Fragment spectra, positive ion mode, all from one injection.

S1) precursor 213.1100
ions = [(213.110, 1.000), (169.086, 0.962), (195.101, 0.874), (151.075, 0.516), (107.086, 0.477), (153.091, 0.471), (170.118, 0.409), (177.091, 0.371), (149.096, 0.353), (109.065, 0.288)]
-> Tentative composition C9H18NaO4+. This spectrum alone may not be enough to confirm it. tR 1.4 min.

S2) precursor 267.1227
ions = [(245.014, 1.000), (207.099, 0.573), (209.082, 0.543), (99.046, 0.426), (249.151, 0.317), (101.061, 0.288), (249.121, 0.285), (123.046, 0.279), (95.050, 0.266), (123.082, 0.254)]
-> Unassigned. tR 1.4 min.

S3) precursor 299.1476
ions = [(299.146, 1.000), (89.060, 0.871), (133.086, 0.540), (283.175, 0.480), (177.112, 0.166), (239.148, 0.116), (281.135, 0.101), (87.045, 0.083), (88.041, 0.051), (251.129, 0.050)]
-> Tentative composition C13H24NaO6+. A better scan would help confirm this. Estimated probability 0.73. tR 1.4 min.
Annotated peaks: 87.045: C4H7O2+; 89.060: C4H9O2+; 177.112: C8H17O4+ loss of C5H7NaO2; 239.148: C10H23O6+ loss of C3HNa; 281.135: C13H22NaO5+ loss of H2O; 299.146: precursor

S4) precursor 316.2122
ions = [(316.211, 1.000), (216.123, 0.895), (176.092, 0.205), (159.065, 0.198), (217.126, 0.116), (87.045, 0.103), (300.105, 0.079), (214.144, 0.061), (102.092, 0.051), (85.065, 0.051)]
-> [M+H]+ of C16H29NO5; best candidate, uncertain: COC(=O)CCC(=O)OCCN1C(C)(C)CC(O)CC1(C)C. Estimated probability 0.63. tR 1.4 min.
Annotated peaks: 85.065: C5H9O+; 87.045: C4H7O2+; 102.092: C5H12NO+; 159.065: C7H11O4+ loss of C9H19NO; 176.092: C7H14NO4+ loss of C9H16O; 214.144: C11H20NO3+ loss of C5H10O2; 216.123: C10H18NO4+ loss of C6H12O; 316.211: precursor
Candidates for C16H29NO5 [M+H]+, with the chance of each: COC(=O)CCC(=O)OCCN1C(C)(C)CC(O)CC1(C)C, p=0.63; C=C(CC(=O)OC)OOCCN1C(C)(C)CC(O)CC1(C)C, p=0.06; COC(=O)CCC(=O)OCCN1C(C)(C)CCC(O)C1(C)C, p=0.03; something else, p=0.28

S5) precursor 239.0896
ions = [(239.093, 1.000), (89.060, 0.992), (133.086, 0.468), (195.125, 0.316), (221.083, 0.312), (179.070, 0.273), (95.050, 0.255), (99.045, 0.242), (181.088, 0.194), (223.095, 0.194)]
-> Mass differences fit C2H4O2 to 179.070. Fragments with one fitting formula: 99.045 C5H7O2+, 95.050 C6H7O+, 89.060 C4H9O2+. tR 1.4 min.

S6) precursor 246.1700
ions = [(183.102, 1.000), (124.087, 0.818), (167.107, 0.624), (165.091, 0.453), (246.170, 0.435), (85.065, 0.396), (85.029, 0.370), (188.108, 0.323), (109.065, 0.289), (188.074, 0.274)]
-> The ion is C12H24NO4+. A better scan would help confirm this. tR 1.5 min.

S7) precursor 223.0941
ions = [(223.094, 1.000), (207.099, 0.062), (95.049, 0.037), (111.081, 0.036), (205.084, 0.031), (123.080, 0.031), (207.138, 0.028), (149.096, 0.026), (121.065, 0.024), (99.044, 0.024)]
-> Tentative composition C10H16NaO4+. tR 1.5 min.

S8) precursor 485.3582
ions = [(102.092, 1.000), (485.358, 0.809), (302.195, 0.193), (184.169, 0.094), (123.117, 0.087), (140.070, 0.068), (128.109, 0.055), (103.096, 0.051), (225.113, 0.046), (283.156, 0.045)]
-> [M+H]+ of C26H48N2O6, probably CC1(C)CC(OC(=O)CCC(=O)OC2CC(C)(C)N(CCO)C(C)(C)C2)CC(C)(C)N1CCO. Likely class: Piperidines. Estimated probability 0.72. tR 1.5 min.
Annotated peaks: 102.092: C5H12NO+; 123.117: C9H15+; 184.169: C11H22NO+ from *C1CC(C)(C)N(CCO)C(C)(C)C1; 225.113: C12H17O4+; 283.156: C15H23O5+; 302.195: C15H28NO5+ from *OC(=O)CCC(=O)OC1CC(C)(C)N(CCO)C(C)(C)C1; 485.358: precursor
Candidates for C26H48N2O6 [M+H]+, with the chance of each: CC1(C)CC(OC(=O)CCC(=O)OC2CC(C)(C)N(CCO)C(C)(C)C2)CC(C)(C)N1CCO, p=0.72; CCON1C(C)(C)CC(OC(=O)CCC(=O)OC2CC(C)(C)N(OCC)C(C)(C)C2)CC1(C)C, p=0.04; something else, p=0.24

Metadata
Listed for the study as a whole: Homo sapiens, environmental samples
MS platform: Orbitrap (Q-Exactive)
Preparation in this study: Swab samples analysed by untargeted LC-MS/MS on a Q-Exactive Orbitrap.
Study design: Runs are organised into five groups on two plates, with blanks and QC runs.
Material: swab
